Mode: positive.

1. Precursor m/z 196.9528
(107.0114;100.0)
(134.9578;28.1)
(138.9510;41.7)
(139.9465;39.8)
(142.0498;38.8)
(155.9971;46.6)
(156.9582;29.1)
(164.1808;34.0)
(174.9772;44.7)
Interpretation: Ion formula probably C2H6NaO5S2+. This ion alone may not settle the call. Much of the strong signal is not assigned to this ion. Retention 73 s.

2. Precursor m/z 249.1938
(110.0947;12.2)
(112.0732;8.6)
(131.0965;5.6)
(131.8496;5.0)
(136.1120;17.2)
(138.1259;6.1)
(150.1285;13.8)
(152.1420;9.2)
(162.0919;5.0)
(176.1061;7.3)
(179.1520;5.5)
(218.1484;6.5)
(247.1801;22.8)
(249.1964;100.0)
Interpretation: Ion formula probably C15H25N2O+. Retention 86 s.

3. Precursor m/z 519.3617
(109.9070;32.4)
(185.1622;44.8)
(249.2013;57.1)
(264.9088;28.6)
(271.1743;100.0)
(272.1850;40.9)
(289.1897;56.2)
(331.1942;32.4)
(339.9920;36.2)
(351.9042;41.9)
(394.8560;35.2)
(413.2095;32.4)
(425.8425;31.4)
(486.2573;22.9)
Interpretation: Ion formula probably C30H48N4NaO2+. This ion alone may not settle the call. Much of the strong signal is not assigned to this ion. Retention 90 s.

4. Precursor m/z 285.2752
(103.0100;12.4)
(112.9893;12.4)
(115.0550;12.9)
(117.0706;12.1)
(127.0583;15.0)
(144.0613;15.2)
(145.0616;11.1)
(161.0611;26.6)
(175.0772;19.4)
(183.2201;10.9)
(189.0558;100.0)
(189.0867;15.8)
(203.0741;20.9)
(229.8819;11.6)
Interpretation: Ion formula probably C18H37O2+. This scan alone may not settle the call. Much of the strong signal is not assigned to this ion. Retention 223 s.

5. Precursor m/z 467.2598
(120.0819;30.2) "C8H10N+"
(121.0665;100.0) "C8H9O+"
(122.0642;37.8)
(159.0974;37.0)
(171.1022;27.7) "C9H15O3+"
(303.1461;35.3) "C15H19N4O3+"
(310.1118;37.0) "C18H16NO4+"
(320.1894;26.9)
(321.1941;30.2)
(326.9553;31.9)
(366.2846;36.1)
(391.1711;32.8)
(465.0994;45.4)
(465.1619;34.4)
Interpretation: Likely formula C26H34N4O4 ([M+H]+, ion C26H35N4O4+). This scan alone may not settle the call. Retention 226 s.
Ranked candidates for C26H34N4O4 [M+H]+: COc1ccccc1CNC(=O)C(C)NC(=O)C1CCN(C(=O)C(N)Cc2ccccc2)CC1: 0.15; COc1ccc(CNC(=O)C(C)NC(=O)C2CCN(C(=O)C(N)Cc3ccccc3)CC2)cc1: 0.10; not listed: 0.75

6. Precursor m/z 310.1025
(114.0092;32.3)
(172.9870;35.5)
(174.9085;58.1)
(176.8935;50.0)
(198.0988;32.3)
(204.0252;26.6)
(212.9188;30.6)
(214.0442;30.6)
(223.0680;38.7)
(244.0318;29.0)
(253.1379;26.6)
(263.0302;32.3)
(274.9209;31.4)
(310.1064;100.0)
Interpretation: The ion is C16H17NNaO4+. This ion alone may not settle the call. Much of the strong signal is not assigned to this ion. Retention 230 s.

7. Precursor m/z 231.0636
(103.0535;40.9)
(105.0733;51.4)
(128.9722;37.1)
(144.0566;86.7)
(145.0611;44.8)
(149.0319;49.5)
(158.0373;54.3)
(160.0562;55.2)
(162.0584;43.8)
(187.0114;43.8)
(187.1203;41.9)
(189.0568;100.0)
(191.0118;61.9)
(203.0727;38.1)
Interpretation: Ion formula probably C13H11O4+. Much of the strong signal is not assigned to this ion. Retention 234 s.

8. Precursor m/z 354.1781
(105.0684;38.2) "C8H9+"
(123.0631;33.5)
(144.0778;37.5) "C5H10N3O2+"
(146.0629;65.1)
(147.0592;32.9)
(148.0780;34.2) "C9H10NO+"
(159.0777;38.2) "C6H11N2O3+"
(160.0766;48.0) "C10H10NO+"
(172.0772;56.6) "C11H10NO+"
(174.0927;85.5) "C11H12NO+"
(189.1001;100.0)
(190.0982;38.2) "C10H12N3O+"
(217.0938;81.6)
(218.0926;48.7) "C11H12N3O2+"
Interpretation: Ion formula probably C20H24N3O3+. Retention 237 s.

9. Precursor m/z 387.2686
(99.9286;9.3)
(129.9780;6.8)
(149.0244;6.8)
(155.9723;6.6)
(178.1202;40.5) "C9H17NNaO+"
(179.1321;7.3)
(186.0517;7.0)
(189.9294;7.8)
(196.1288;8.4)
(205.1327;100.0)
(206.1289;22.3)
(223.1453;7.7)
(224.1365;9.6) "C9H19N3NaO2+"
(247.0351;10.7)
Interpretation: Ion formula probably C20H36N4NaO2+. This scan alone may not settle the call. Retention 240 s.

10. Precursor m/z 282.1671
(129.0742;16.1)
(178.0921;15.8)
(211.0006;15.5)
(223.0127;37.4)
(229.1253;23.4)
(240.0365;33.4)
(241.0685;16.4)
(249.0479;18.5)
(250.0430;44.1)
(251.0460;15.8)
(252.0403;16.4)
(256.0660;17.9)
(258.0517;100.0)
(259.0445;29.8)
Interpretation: Ion formula probably C15H24NO4+. This scan alone may not settle the call. Much of the strong signal is not assigned to this ion. Retention 240 s.

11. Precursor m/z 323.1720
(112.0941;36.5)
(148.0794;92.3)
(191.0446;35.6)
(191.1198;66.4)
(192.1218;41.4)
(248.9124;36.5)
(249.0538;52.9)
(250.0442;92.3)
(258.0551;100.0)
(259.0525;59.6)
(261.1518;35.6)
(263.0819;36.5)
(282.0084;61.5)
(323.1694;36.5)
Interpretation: Ion formula probably C20H23N2O2+. This scan alone may not settle the call. Much of the strong signal is not assigned to this ion. Retention 240 s.

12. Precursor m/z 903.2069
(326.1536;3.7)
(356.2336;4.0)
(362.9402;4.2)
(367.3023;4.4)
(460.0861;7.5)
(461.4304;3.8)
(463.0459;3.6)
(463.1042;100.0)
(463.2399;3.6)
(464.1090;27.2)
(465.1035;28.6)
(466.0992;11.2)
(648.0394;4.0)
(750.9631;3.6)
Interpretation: Likely formula C23H21ClN2O5 ([2M+Na]+, ion C46H42Cl2N4NaO10+). This ion alone may not settle the call. Retention 241 s.

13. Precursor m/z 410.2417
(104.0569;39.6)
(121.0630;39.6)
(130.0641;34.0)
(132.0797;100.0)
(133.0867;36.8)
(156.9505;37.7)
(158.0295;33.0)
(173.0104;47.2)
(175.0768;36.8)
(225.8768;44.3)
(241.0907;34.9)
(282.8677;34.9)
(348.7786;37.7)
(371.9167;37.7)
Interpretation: [M+H]+ of C24H31N3O3; a weak lead is CCC(C)C(NC(=O)C1Cc2ccccc2CN1)C(=O)NCc1ccc(OC)cc1 or something close to it. Much of the strong signal is not assigned to this ion. Retention 246 s.

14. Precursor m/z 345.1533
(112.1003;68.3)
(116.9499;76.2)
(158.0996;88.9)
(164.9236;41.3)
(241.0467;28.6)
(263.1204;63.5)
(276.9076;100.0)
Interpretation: Ion formula probably C20H22N2NaO2+. This ion alone may not settle the call. Retention 246 s.

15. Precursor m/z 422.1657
(97.0683;7.0)
(104.0589;7.2)
(138.1087;7.2)
(144.9176;7.6)
(146.0257;42.1)
(172.9135;7.8)
(222.0955;6.7)
(232.0680;7.2)
(247.0855;15.7) "C16H11N2O+"
(265.0964;100.0) "C16H13N2O2+"
(266.0996;41.8)
(267.0932;7.3)
(290.8056;7.3)
(293.0964;12.0) "C22H13O+"
Interpretation: Ion formula probably C23H24N3O5+. Retention 256 s.
Ranked candidates for C23H23N3O5 [M+H]+: O=C(O)C1CCN(C(=O)C(Cc2ccccc2)n2c(O)nc3ccccc3c2=O)CC1: 0.43; not listed: 0.57

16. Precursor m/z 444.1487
(129.1103;21.3)
(131.0944;18.6)
(147.1859;17.7)
(152.0646;19.0)
(158.9241;17.7)
(164.0863;17.7)
(184.0291;26.2)
(201.0030;19.5)
(209.0880;28.1) "C8H14N2NaO3+"
(223.0114;19.9)
(230.0297;18.1)
(287.0795;23.5)
(313.9800;21.7)
(444.1525;100.0) "C23H23N3NaO5+ precursor"
Interpretation: Ion formula probably C23H23N3NaO5+. This ion alone may not settle the call. Retention 258 s.

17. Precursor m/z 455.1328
(132.0442;39.1) "C8H6NO+"
(151.1506;45.7)
(175.1270;34.8)
(198.0119;56.5)
(198.8755;32.6)
(215.1550;62.0)
(237.0311;44.6)
(239.0386;100.0) "C14H8ClN2+"
(267.0123;41.3)
(310.9861;42.4)
(314.0472;42.4)
(329.1584;43.5) "C23H21O2+"
(333.2005;51.1)
(356.0834;34.8) "C23H15ClNO+ (loss of CH9NO4)"
Interpretation: Ion formula probably C24H24ClN2O5+. This scan alone may not settle the call. Retention 261 s.
Ranked candidates for C24H23ClN2O5 [M+H]+: COc1cc2oc(=O)c(CC(=O)N3CC4CC(C3)c3cccc(=O)n3C4)c(C)c2cc1Cl: 0.27; not listed: 0.73

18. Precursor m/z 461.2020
(99.0391;6.2)
(146.0613;12.9) "C9H8NO+"
(147.0673;8.6) "C6H11O4+"
(160.0765;9.8) "C10H10NO+"
(173.0841;29.1)
(189.1028;95.0) "C11H13N2O+"
(190.1063;9.9)
(191.0798;8.7)
(191.1171;21.6) "C11H15N2O+"
(215.1015;10.8) "C9H15N2O4+"
(233.1290;10.8) "C13H17N2O2+"
(243.1001;12.3)
(373.0190;8.2)
(461.2078;100.0) "C27H29N2O5+ precursor"
Interpretation: [M+H]+ of C27H28N2O5; a weak lead is Cc1c(OCC(=O)N2CC3CC(C2)c2cccc(=O)n2C3)ccc2c3c(c(=O)oc12)CCCC3 or something close to it. Class: Lupin alkaloids. Retention 267 s.
Ranked candidates for C27H28N2O5 [M+H]+: Cc1c(OCC(=O)N2CC3CC(C2)c2cccc(=O)n2C3)ccc2c3c(c(=O)oc12)CCCC3: 0.38; Cc1c(OC(C)C(=O)N2CC3CC(C2)c2cccc(=O)n2C3)ccc2c3c(c(=O)oc12)CCC3: 0.20; Cc1cc(OCC(=O)N2CC3CC(C2)c2cccc(=O)n2C3)c2c3c(c(=O)oc2c1)CCCC3: 0.05; not listed: 0.37

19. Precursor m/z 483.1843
(168.0395;6.2)
(189.1009;6.8)
(190.1060;4.0) "C8H16NO4+"
(211.0857;46.7)
(212.0874;6.0)
(213.1042;9.3) "C13H13N2O+"
(218.0782;7.5) "C10H13NNaO3+"
(229.0995;7.1)
(254.1038;15.9) "C12H16NO5+"
(255.1092;7.5)
(259.0882;4.9) "C17H11N2O+"
(286.0888;4.0) "C19H12NO2+"
(451.1585;4.0)
(483.1895;100.0)
Interpretation: [M+Na]+ of C27H28N2O5; a weak lead is Cc1c(OCC(=O)N2CC3CC(C2)c2cccc(=O)n2C3)ccc2c3c(c(=O)oc12)CCCC3 or something close to it. This ion alone may not settle the call. Retention 271 s.

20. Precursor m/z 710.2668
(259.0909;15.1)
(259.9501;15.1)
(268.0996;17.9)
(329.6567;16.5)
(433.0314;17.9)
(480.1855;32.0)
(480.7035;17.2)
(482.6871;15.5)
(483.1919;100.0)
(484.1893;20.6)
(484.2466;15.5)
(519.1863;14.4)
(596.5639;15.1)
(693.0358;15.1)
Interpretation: Candidate ion formulas, none certain: C33H44NO16+ 0.09. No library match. Retention 273 s.

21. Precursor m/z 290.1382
(103.0604;32.3)
(105.0705;36.2) "C8H9+"
(115.1084;34.6)
(117.8409;37.8)
(131.0876;34.6) "C10H11+"
(161.0564;33.1)
(189.0964;37.0)
(189.1949;41.7)
(197.0580;37.0) "C13H9O2+ (loss of C3H11NO2)"
(203.0712;100.0) "C12H11O3+ (loss of C4H9NO)"
(233.1219;37.8)
(234.0895;39.4)
(235.0771;33.9)
(249.1102;38.6) "C14H17O4+ (loss of C2H3N)"
Interpretation: Ion formula probably C16H20NO4+. Retention 275 s.

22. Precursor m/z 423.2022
(101.0057;14.6)
(146.0258;35.5)
(155.0909;13.6)
(163.0486;15.6)
(201.9719;13.6)
(218.9196;14.0)
(229.1038;14.3) "C18H13+"
(241.0651;14.6)
(241.2444;16.3)
(252.9097;15.3)
(253.0490;17.9) "C15H9O4+"
(265.0984;100.0) "C16H13N2O2+"
(266.1004;33.9)
(310.0598;13.6)
Interpretation: Ion formula probably C23H27N4O4+. This ion alone may not settle the call. Retention 282 s.

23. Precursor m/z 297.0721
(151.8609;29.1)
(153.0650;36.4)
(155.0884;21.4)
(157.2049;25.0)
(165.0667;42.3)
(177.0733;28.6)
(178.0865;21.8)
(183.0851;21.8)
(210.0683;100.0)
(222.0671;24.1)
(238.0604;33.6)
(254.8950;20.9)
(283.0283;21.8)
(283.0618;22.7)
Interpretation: Ion formula probably C17H13O5+. This scan alone may not settle the call. Much of the strong signal is not assigned to this ion. Retention 283 s.

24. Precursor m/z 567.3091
(120.0787;31.7)
(250.1825;34.6) "C15H24NO2+"
(291.0856;39.4)
(339.1191;32.7) "C18H20NaO5+"
(352.0722;39.4)
(406.1478;35.6)
(416.1561;32.7)
(424.9886;48.1)
(462.1830;39.4)
(467.2649;91.4)
(468.2646;100.0)
(480.1499;42.3)
(521.3062;41.4) "C28H42N4NaO4+ (loss of CH2O2)"
(525.9517;32.7)
Interpretation: [M+Na]+ of C29H44N4O6; a weak lead is COc1ccc(CNC(=O)C(NC(=O)C2CCN(C(=O)C3CCCN3C(=O)OC(C)(C)C)CC2)C(C)C)cc1 or something close to it. This ion alone may not settle the call. Retention 284 s.

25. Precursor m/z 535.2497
(103.0549;3.8)
(112.0760;6.2) "C6H10NO+"
(130.0872;15.1) "C6H12NO2+"
(146.0238;10.0)
(163.0514;5.3) "C8H7N2O2+"
(265.0994;100.0)
(266.1019;17.2)
(293.0928;12.0) "C17H13N2O3+"
(294.0993;5.0) "C14H16NO6+"
Interpretation: [M+H]+ of C29H34N4O6; a weak lead is CC(C)CC(NC(=O)C(Cc1ccccc1)n1c(O)nc2ccccc2c1=O)C(=O)N1CCC(C(=O)O)CC1 or something close to it. Class: Carboxylic acids and derivatives. Retention 286 s.
Ranked candidates for C29H34N4O6 [M+H]+: CC(C)CC(NC(=O)C(Cc1ccccc1)n1c(O)nc2ccccc2c1=O)C(=O)N1CCC(C(=O)O)CC1: 0.43; CCC(C)C(NC(=O)C(Cc1ccccc1)n1c(=O)[nH]c2ccccc2c1=O)C(=O)N1CCC(C(=O)O)CC1: 0.08; not listed: 0.49

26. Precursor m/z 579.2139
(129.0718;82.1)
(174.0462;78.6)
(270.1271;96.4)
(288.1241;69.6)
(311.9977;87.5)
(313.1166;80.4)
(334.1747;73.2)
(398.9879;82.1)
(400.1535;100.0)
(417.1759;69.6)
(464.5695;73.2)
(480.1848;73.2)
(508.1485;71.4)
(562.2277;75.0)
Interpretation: Ion formula probably C30H36NaO10+. This ion alone may not settle the call. Retention 287 s.

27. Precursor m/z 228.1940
(95.0850;100.0) "C7H11+"
(96.0943;31.8)
(109.1030;29.5) "C8H13+"
(110.1053;31.1)
(111.1121;38.6)
(116.9801;12.9)
(123.1236;42.4)
(142.1589;37.9) "C9H20N+ (loss of C4H6O2)"
(147.1159;26.5) "C11H15+ (loss of C2H11NO2)"
(209.1542;25.0)
Interpretation: Ion formula probably C13H26NO2+. This scan alone may not settle the call. Retention 289 s.

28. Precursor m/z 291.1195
(115.0567;10.5)
(128.0641;8.1)
(129.0736;7.0)
(131.0475;7.4)
(144.0577;14.8)
(147.0837;9.5)
(157.0655;6.8) "C11H9O+"
(175.0753;7.3) "C11H11O2+"
(176.0454;13.3)
(190.0640;20.8)
(203.0723;100.0) "C12H11O3+ (loss of C4H8O2)"
(203.1364;8.5)
(204.0710;16.9)
(248.0780;6.8)
Interpretation: Ion formula probably C16H19O5+. This scan alone may not settle the call. Retention 299 s.

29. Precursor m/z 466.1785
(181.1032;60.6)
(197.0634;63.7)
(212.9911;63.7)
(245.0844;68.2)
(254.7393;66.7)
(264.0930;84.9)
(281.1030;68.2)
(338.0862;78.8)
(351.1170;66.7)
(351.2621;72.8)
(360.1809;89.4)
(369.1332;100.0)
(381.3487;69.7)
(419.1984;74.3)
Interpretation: The ion is C24H29NNaO7+. This ion alone may not settle the call. Retention 303 s.

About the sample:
Instrument: maXis
Material: natural product library compound MLS001162685
Run type: standard
Method: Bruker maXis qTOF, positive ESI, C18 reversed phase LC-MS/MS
Data set: NIH Natural Products Library
